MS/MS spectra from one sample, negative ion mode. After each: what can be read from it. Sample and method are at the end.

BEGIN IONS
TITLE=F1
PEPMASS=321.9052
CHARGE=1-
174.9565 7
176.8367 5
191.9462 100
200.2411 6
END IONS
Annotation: Likely inorganic or metal-containing ion. tR 5.8 min. Collision energy 25.

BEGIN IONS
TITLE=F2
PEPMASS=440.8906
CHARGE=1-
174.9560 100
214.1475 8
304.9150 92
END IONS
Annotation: Likely inorganic or metal-containing ion. tR 5.8 min. Collision energy 25.

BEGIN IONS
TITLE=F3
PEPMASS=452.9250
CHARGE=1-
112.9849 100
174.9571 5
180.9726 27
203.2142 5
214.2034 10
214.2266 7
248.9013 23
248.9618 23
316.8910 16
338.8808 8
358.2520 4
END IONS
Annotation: Likely inorganic or metal-containing ion. tR 5.8 min. Collision energy 25.

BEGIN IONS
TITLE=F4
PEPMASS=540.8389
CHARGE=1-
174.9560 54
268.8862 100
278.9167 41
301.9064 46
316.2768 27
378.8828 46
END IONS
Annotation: Likely inorganic or metal-containing ion. tR 5.8 min. Collision energy 25.

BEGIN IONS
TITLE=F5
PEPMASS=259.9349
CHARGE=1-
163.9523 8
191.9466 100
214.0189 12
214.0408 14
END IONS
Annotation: Likely inorganic or metal-containing ion. tR 5.8 min. Collision energy 25.

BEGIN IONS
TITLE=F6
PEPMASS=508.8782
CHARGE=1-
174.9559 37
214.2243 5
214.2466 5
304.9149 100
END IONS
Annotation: Likely inorganic or metal-containing ion. tR 5.8 min. Collision energy 25.

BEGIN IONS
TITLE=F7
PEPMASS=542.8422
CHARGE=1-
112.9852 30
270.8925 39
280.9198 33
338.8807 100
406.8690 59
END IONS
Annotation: Likely inorganic or metal-containing ion. tR 5.8 min. Collision energy 25.

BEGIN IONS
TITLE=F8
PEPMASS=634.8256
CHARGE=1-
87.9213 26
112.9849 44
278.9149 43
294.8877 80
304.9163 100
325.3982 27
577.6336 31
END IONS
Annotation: Likely inorganic or metal-containing ion. tR 5.8 min. Collision energy 25.

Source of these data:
Organism: Homo sapiens
MS platform: ABI Sciex 6600 TripleTOF
Study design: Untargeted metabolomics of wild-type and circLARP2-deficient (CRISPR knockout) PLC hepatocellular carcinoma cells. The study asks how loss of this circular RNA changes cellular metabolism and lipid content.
Sample metadata: genotype: wild type; material: Cultured cells; strain: PLC/PRF/5 (PLC) hepatocellular carcinoma cell line; chromatography: HILIC; ACQUITY UPLC BEH Amide (100 x 2.1mm,1.7um)
Dataset: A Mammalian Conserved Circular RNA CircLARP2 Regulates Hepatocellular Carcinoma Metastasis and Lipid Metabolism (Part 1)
